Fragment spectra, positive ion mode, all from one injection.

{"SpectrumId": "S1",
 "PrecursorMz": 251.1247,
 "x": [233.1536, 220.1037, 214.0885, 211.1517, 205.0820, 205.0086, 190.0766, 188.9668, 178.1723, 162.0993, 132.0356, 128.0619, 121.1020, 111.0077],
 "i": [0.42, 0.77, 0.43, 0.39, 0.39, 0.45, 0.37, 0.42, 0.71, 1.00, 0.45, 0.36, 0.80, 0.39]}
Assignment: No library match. No formula scored well. Mass differences fit C2H6O to 205.0820. Low-mass fragments fit 121.1020 C9H13+. RT 197 s.

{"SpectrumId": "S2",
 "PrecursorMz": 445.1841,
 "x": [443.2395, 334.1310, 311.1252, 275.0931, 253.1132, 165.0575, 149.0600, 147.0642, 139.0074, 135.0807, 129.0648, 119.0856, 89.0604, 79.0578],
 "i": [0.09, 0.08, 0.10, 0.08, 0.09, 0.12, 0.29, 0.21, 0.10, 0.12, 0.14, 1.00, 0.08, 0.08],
 "ann": ["", "", "C17H20NaO4+", "C15H15O5+", "", "", "C9H9O2+", "", "", "C9H11O+", "", "C9H11+", "C4H9O2+", ""]}
Assignment: Ion formula probably C22H30NaO8+. RT 203 s.

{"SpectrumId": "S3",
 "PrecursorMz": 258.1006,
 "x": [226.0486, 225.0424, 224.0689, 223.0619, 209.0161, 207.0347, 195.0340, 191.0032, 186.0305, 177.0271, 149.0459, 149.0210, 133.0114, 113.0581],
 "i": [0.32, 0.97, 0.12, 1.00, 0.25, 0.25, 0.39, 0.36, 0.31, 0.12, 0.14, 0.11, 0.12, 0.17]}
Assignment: Likely siloxane background ion. RT 216 s.

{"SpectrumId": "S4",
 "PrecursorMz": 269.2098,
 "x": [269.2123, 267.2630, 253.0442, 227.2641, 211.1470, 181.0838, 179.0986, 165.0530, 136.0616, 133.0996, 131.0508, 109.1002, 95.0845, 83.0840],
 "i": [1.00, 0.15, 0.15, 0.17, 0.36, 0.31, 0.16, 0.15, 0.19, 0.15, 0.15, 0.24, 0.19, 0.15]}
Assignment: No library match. No formula scored well. RT 295 s.

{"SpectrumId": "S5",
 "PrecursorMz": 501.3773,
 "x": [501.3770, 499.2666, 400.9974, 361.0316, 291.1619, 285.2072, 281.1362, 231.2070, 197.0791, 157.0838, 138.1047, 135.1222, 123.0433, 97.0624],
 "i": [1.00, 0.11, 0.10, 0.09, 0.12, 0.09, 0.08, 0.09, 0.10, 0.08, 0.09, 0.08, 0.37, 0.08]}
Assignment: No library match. No formula scored well. RT 399 s.

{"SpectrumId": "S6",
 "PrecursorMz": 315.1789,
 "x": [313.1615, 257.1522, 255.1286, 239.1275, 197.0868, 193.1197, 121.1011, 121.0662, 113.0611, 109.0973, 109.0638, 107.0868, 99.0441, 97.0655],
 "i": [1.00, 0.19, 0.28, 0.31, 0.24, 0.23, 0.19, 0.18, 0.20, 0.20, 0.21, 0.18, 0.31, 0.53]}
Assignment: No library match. No formula scored well. Low-mass fragments fit 121.1011 C9H13+, 107.0868 C8H11+, 97.0655 C6H9O+. RT 584 s.

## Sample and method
Species: Eggerthella lenta
Acquired on: maXis
Study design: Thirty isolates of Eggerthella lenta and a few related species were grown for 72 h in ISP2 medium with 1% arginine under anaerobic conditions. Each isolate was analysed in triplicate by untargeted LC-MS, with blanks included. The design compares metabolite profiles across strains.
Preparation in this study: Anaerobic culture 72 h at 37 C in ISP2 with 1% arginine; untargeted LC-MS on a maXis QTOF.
This injection: method: maXis; setting: anaerobic, 37 C; time: 72 h; strain: 16A; medium: ISP2 with 1% arginine
Project: UCSF E lenta cultures of 30 isolates
Tags: culture
MassIVE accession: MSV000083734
